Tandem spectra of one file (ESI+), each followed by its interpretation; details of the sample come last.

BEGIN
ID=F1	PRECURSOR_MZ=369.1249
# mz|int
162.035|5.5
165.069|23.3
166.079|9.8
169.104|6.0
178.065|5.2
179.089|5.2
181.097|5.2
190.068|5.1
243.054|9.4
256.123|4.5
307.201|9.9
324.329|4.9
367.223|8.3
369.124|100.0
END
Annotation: Likely formula C21H21O4P ([M+H]+, ion C21H22O4P+). RT 418 s.

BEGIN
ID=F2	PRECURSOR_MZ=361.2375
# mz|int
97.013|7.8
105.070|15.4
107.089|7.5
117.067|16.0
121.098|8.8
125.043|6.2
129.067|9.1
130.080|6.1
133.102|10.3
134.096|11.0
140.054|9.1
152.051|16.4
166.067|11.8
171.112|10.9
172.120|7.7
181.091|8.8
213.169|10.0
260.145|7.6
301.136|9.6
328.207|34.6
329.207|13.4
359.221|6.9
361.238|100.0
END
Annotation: Ion formula probably C22H33O4+. RT 382 s.

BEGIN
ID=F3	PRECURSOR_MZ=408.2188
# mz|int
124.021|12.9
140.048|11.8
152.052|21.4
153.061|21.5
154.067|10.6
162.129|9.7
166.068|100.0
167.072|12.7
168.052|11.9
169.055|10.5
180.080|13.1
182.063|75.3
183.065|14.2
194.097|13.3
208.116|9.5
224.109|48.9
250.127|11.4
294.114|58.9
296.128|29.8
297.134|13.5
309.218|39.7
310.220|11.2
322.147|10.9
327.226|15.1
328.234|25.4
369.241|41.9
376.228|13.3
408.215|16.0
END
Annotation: Unassigned. RT 452 s.

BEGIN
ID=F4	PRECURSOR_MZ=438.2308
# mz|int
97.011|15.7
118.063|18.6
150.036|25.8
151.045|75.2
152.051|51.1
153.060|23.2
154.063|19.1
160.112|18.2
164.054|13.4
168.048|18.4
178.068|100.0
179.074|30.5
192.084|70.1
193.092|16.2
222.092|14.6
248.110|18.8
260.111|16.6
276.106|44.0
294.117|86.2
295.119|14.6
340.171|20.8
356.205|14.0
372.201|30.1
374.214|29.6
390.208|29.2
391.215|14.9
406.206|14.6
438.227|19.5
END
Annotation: Formula candidates: C23H36NO5S+ (100% of fragment height). If right, neutral C23H35NO5S, [M+H]+. Under C23H36NO5S+: peaks explained: 406.206 C22H32NO4S+, 390.208 C22H32NO3S+, 374.214 C22H32NO2S+, 372.201 C22H30NO2S+, 356.205 C22H30NOS+, 340.171 C21H26NOS+, 294.117 C15H20NO3S+, 276.106 C15H18NO2S+, 260.111 C15H18NOS+, 248.110 C14H18NOS+, 222.092 C15H12NO+, 192.084 C11H14NS+, 179.074 C7H15O3S+, 168.048 C8H10NOS+, 164.054 C5H10NO5+, 160.112 C11H14N+, 150.036 C8H8NS+, 97.011 C5H5S+. Neutral losses: CH4O to 406.206, CH2O2 + H2O to 374.214. RT 372 s.

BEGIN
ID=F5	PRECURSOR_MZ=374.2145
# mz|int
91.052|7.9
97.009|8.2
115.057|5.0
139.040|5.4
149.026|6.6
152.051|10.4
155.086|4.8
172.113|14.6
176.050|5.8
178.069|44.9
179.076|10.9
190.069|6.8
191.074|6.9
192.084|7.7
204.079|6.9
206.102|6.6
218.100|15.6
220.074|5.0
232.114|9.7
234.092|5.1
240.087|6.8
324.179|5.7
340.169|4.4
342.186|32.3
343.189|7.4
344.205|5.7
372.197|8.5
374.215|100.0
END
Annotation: Formula candidates: C22H32NO2S+ (70% of fragment height). Neutral losses: CH2O to 344.205, CH4O to 342.186. Low-mass fragments fit 172.113 C12H14N+, 155.086 C12H11+. RT 419 s.

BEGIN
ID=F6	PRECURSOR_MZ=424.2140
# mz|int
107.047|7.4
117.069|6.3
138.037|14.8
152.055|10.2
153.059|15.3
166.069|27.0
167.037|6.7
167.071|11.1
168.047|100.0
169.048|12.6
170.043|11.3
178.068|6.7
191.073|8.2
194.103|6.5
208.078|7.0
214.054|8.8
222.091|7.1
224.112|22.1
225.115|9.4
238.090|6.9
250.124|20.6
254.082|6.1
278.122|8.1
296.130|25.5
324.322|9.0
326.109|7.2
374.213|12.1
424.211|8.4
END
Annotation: Low-mass fragments fit 117.069 C9H9+. RT 409 s.

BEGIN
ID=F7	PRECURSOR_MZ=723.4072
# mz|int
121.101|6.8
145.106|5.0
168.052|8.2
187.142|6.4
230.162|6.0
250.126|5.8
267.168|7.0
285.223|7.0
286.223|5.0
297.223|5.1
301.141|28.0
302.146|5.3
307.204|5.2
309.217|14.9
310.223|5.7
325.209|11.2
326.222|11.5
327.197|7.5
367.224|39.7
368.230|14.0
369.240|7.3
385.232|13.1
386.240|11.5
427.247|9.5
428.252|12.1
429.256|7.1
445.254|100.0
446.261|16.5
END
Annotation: Ion formula probably C40H60NaO10+. RT 372 s.
Peak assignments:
121.101 C9H13+
285.223 C20H29O+
309.217 C20H30NaO+
327.197 C21H27O3+
385.232 C22H34NaO4+
386.240 C22H35NaO4+•
428.252 C24H37NaO5+•
445.254 C24H38NaO6+
446.261 C24H39NaO6+•

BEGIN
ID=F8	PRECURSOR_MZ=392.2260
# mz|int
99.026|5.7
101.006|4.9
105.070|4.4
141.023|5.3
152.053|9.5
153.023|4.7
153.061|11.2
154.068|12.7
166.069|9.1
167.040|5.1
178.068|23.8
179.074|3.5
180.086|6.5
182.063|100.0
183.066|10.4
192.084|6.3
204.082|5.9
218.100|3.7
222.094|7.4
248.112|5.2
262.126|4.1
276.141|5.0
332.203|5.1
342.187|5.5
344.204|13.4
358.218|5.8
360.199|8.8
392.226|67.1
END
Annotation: Ion formula probably C22H34NO3S+. RT 372 s.
Peak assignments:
99.026 C5H7S+
101.006 C4H5OS+
105.070 C8H9+
154.068 C8H12NS+
182.063 C9H12NOS+
192.084 C11H14NS+
222.094 C12H16NOS+
248.112 C14H18NOS+
262.126 C15H20NOS+
276.141 C16H22NOS+
332.203 C20H30NOS+
342.187 C21H28NOS+
344.204 C21H30NOS+
360.199 C21H30NO2S+
392.226 C22H34NO3S+ (precursor)

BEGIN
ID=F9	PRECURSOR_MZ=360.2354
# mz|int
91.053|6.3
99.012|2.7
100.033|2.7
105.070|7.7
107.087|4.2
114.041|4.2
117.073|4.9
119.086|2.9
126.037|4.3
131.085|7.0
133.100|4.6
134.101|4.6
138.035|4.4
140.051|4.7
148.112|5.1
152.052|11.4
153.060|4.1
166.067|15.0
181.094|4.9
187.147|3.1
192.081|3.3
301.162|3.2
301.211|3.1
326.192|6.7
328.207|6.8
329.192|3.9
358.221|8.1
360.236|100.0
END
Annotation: Ion formula probably C22H34NOS+. RT 417 s.
Structure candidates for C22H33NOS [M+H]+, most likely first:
Curacin D, C=CCC(CCC=CC=CCCC=CC1CSC(C2CC2C)=N1)OC, p=37%
C=CCC(CCC(C)=CC=CCCC=CC1CSC(C2CC2)=N1)OC, p=10%
C=CCC(O)CCC(C)=CC=CCCC=CC1CSC(C2CC2C)=N1, p=4%
other, p=49%
Peak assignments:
91.053 C7H7+
105.070 C8H9+
117.073 C6H13S+
119.086 C9H11+
126.037 C6H8NS+
131.085 C10H11+
133.100 C10H13+
148.112 C10H14N+
301.162 C19H25OS+
326.192 C21H28NS+
328.207 C21H30NS+
329.192 C21H29OS+
360.236 C22H34NOS+ (precursor)

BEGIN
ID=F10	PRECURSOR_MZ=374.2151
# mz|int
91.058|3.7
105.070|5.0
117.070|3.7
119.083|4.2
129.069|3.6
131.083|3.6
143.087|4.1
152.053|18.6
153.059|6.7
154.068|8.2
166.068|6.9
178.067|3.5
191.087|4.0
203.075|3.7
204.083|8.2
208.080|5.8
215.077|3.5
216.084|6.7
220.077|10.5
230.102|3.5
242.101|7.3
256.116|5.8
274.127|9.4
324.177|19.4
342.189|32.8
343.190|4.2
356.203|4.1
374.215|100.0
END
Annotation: Ion formula probably C22H32NO2S+. RT 440 s.
Peak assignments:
91.058 C4H11S+
105.070 C8H9+
117.070 C9H9+
129.069 C10H9+
154.068 C8H12NS+
203.075 C12H13NS+•
204.083 C12H14NS+
208.080 C11H14NOS+
215.077 C13H13NS+•
216.084 C13H14NS+
242.101 C15H16NS+
256.116 C16H18NS+
274.127 C16H20NOS+
324.177 C21H26NS+
342.189 C21H28NOS+
356.203 C22H30NOS+
374.215 C22H32NO2S+ (precursor)

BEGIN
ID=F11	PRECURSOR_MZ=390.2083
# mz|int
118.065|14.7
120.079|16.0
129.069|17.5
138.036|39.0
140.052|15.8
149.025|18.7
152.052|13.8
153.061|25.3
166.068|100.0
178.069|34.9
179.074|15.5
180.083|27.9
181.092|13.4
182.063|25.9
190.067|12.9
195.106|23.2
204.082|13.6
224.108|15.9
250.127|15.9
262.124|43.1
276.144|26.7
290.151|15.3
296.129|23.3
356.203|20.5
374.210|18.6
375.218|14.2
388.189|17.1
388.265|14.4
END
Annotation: Low-mass fragments fit 129.069 C10H9+, 118.065 C8H8N+. RT 396 s.

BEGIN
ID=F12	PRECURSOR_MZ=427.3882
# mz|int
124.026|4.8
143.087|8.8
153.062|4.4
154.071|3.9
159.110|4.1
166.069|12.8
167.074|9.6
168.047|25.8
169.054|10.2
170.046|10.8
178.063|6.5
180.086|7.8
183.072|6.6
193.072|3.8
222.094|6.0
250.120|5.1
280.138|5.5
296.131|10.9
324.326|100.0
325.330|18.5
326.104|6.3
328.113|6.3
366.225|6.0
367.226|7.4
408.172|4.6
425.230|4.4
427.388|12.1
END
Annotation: [M+H]+ of C25H50N2O3; a weak lead is carboxymethyl-dimethyl-[3-(octadecanoylamino)propyl]azanium, CCCCCCCCCCCCCCCCCC(=O)NCCC[N+](C)(C)CC(=O)[O-] or something close to it. This scan alone may not settle the call. RT 384 s.
Structure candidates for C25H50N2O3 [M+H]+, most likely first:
carboxymethyl-dimethyl-[3-(octadecanoylamino)propyl]azanium, CCCCCCCCCCCCCCCCCC(=O)NCCC[N+](C)(C)CC(=O)[O-], p=52%
CC(C)CCCCCCCCCCCCCCC(=O)NCCC[N+](C)(C)CC(=O)[O-], p=5%
other, p=43%
Peak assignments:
324.326 C21H42NO+
427.388 C25H51N2O3+ (precursor)

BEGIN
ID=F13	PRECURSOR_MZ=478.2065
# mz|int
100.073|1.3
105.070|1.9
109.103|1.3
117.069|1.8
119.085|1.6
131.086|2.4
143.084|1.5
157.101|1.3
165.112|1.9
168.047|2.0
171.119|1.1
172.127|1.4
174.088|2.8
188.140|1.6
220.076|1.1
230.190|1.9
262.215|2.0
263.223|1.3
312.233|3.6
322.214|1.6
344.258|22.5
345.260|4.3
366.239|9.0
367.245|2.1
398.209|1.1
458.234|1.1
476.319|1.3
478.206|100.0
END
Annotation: Low-mass fragments fit 157.101 C12H13+, 131.086 C10H11+, 119.085 C9H11+, 117.069 C9H9+, 105.070 C8H9+. RT 358 s.

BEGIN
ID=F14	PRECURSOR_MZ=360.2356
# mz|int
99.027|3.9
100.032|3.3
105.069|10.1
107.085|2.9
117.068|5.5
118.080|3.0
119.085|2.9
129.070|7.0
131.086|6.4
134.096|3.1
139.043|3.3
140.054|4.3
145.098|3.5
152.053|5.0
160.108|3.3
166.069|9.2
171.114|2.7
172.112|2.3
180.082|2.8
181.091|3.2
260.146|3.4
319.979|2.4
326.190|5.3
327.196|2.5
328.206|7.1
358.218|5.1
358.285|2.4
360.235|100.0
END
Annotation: [M+H]+ of C22H33NOS; a weak lead is Curacin D, C=CCC(CCC=CC=CCCC=CC1CSC(C2CC2C)=N1)OC or something close to it. RT 447 s.
Structure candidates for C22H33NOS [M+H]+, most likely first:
Curacin D, C=CCC(CCC=CC=CCCC=CC1CSC(C2CC2C)=N1)OC, p=16%
C=CCC(CCC(C)=CC=CCCC=CC1CSC(C2CC2)=N1)OC, p=6%
C=CCC(O)CCC(C)=CC=CCCC=CC1CSC(C2CC2C)=N1, p=6%
other, p=72%
Peak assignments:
105.069 C8H9+
107.085 C8H11+
119.085 C9H11+
129.070 C10H9+
131.086 C10H11+
134.096 C9H12N+
172.112 C12H14N+
180.082 C13H10N+
181.091 C10H15NS+•
260.146 C16H22NS+
360.235 C22H34NOS+ (precursor)

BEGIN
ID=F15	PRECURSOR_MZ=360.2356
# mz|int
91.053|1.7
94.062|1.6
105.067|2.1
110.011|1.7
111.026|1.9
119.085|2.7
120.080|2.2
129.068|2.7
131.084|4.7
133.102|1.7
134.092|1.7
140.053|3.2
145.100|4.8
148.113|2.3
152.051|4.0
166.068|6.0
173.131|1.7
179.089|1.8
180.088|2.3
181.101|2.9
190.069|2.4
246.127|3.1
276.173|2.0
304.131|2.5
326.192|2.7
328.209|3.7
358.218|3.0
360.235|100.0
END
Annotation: Ion formula probably C22H34NOS+. RT 375 s.
Structure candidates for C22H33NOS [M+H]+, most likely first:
Curacin D, C=CCC(CCC=CC=CCCC=CC1CSC(C2CC2C)=N1)OC, p=37%
C=CCC(CCC(C)=CC=CCCC=CC1CSC(C2CC2)=N1)OC, p=11%
C=CCC(O)CCC(C)=CC=CCCC=CC1CSC(C2CC2C)=N1, p=3%
other, p=49%
Peak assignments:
111.026 C6H7S+
119.085 C9H11+
120.080 C8H10N+
145.100 C11H13+
148.113 C10H14N+
173.131 C13H17+
179.089 C11H15S+
181.101 C14H13+
190.069 C11H12NS+
326.192 C21H28NS+
328.209 C21H30NS+
360.235 C22H34NOS+ (precursor)

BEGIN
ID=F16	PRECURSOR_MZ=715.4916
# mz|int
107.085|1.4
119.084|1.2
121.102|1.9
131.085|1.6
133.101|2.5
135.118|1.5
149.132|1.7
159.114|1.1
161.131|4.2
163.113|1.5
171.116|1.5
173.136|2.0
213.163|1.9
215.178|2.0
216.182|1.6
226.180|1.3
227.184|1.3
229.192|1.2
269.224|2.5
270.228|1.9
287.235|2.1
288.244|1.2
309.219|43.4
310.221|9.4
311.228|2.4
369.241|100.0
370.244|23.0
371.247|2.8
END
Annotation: Ion formula probably C44H68NaO6+. Likely class: Prenol lipids. RT 453 s.

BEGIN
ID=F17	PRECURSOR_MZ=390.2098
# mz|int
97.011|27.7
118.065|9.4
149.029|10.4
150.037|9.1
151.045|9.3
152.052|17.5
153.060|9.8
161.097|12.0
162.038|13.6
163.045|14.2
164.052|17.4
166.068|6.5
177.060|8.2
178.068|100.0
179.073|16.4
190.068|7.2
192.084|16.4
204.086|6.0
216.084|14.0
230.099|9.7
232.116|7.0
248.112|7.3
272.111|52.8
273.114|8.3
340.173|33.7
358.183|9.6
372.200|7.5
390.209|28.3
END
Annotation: Ion formula probably C22H32NO3S+. RT 443 s.
Peak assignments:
97.011 C5H5S+
118.065 C8H8N+
149.029 C8H7NS+•
150.037 C8H8NS+
162.038 C9H8NS+
163.045 C9H9NS+•
164.052 C9H10NS+
190.068 C11H12NS+
192.084 C11H14NS+
216.084 C13H14NS+
230.099 C14H16NS+
232.116 C14H18NS+
248.112 C14H18NOS+
272.111 C16H18NOS+
340.173 C21H26NOS+
358.183 C21H28NO2S+
372.200 C22H30NO2S+
390.209 C22H32NO3S+ (precursor)

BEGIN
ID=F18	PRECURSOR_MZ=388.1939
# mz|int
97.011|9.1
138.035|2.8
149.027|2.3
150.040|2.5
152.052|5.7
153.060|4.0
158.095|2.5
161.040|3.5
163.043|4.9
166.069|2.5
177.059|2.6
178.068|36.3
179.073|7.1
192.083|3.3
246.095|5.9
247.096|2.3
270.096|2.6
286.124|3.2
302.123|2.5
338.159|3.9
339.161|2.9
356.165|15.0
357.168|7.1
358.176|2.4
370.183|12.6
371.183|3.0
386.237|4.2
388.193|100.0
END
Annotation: Ion formula probably C22H30NO3S+. RT 366 s.
Peak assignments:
97.011 C5H5S+
149.027 C5H9O3S+
158.095 C11H12N+
163.043 C6H11O3S+
192.083 C11H14NS+
246.095 C14H16NOS+
270.096 C16H16NOS+
302.123 C17H20NO2S+
338.159 C21H24NOS+
356.165 C21H26NO2S+
370.183 C22H28NO2S+
388.193 C22H30NO3S+ (precursor)

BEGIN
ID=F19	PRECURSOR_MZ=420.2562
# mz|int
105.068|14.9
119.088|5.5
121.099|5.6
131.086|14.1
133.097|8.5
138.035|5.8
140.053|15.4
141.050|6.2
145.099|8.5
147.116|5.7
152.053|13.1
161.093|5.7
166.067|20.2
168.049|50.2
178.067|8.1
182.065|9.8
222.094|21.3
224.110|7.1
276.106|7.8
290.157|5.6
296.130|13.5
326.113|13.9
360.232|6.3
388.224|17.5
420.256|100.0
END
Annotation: Ion formula probably C24H38NO3S+. RT 382 s.
Peak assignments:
119.088 C6H15S+
131.086 C10H11+
147.116 C11H15+
168.049 C8H10NOS+
222.094 C12H16NOS+
224.110 C12H18NOS+
276.106 C15H18NO2S+
290.157 C17H24NOS+
296.130 C15H22NO3S+
420.256 C24H38NO3S+ (precursor)

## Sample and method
Organism: Cyanobacteria
MS platform: maXis
Study design: A library of fractions from cyanobacterial collections was profiled by LC-MS/MS for natural product discovery on plates 32, 33 and 34. Runs are fractions of different collections plus solvent blanks; no experimental groups are compared.
Data set: Cyanobacteria Plate 32 33 34
